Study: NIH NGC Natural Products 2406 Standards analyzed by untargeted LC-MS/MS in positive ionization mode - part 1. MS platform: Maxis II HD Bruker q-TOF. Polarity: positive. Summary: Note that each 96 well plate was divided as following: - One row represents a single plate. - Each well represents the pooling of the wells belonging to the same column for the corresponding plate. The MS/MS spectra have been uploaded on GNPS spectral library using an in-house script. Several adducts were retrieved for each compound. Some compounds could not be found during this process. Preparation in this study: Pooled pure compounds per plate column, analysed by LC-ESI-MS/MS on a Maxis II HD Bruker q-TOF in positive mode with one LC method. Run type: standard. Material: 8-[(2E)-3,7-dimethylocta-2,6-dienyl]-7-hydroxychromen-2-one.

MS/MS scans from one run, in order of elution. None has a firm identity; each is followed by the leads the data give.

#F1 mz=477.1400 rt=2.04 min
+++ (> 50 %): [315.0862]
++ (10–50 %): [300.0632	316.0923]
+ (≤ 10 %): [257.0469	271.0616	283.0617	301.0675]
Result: Likely cirsimarin, COc1cc2oc(-c3ccc(OC4OC(CO)C(O)C(O)C4O)cc3)cc(=O)c2c(O)c1OC or a close isomer (C23H24O11, [M+H]+). Likely class: Flavonoids.
Peak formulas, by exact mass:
  315.0862 C17H15O6+

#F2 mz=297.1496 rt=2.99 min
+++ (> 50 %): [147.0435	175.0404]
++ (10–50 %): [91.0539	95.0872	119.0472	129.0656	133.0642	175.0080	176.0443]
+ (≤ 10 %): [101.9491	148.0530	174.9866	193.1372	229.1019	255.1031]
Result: Tentative composition C19H21O3+.
Peak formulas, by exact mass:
  91.0539 C7H7+
  95.0872 C7H11+
  133.0642 C9H9O+
  147.0435 C9H7O2+
  175.0404 C10H7O3+
  229.1019 C18H13+ (loss of CH8O3)
  255.1031 C16H15O3+ (loss of C3H6)

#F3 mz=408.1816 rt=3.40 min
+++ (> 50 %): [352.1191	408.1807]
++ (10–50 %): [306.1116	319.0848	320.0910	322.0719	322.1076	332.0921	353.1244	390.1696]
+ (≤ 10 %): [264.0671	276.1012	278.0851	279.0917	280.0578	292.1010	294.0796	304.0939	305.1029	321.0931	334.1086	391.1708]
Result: C24H26NO5+; most likely C24H25NO5 as [M+H]+. No structure assigned.
Peak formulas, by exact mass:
  264.0671 C16H10NO3+
  276.1012 C18H14NO2+
  280.0578 C16H10NO4+
  294.0796 C17H12NO4+
  304.0939 C19H14NO3+
  306.1116 C19H16NO3+
  320.0910 C19H14NO4+ (loss of C5H12O)
  322.0719 C18H12NO5+ (loss of C6H14)
  322.1076 C19H16NO4+ (loss of C5H10O)
  334.1086 C20H16NO4+ (loss of C4H10O)
  352.1191 C20H18NO5+ (loss of C4H8)
  390.1696 C24H24NO4+ (loss of H2O)
  408.1807 C24H26NO5+ (precursor)

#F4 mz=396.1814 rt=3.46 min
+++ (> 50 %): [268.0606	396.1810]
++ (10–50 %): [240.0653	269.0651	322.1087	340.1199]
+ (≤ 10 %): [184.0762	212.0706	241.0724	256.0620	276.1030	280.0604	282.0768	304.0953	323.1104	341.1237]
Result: C23H26NO5+; most likely C23H25NO5 as [M+H]+. No structure assigned.
Peak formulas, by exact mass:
  212.0706 C13H10NO2+
  240.0653 C14H10NO3+
  256.0620 C14H10NO4+
  268.0606 C15H10NO4+
  280.0604 C16H10NO4+
  282.0768 C16H12NO4+
  322.1087 C19H16NO4+ (loss of C4H10O)
  340.1199 C19H18NO5+ (loss of C4H8)
  396.1810 C23H26NO5+ (precursor)

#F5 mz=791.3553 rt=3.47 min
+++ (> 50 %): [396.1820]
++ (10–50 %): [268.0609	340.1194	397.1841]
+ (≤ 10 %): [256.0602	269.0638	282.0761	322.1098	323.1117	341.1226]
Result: Tentative composition C46H51N2O10+. This ion alone may not settle the call.
Peak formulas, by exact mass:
  268.0609 C15H10NO4+
  340.1194 C19H18NO5+
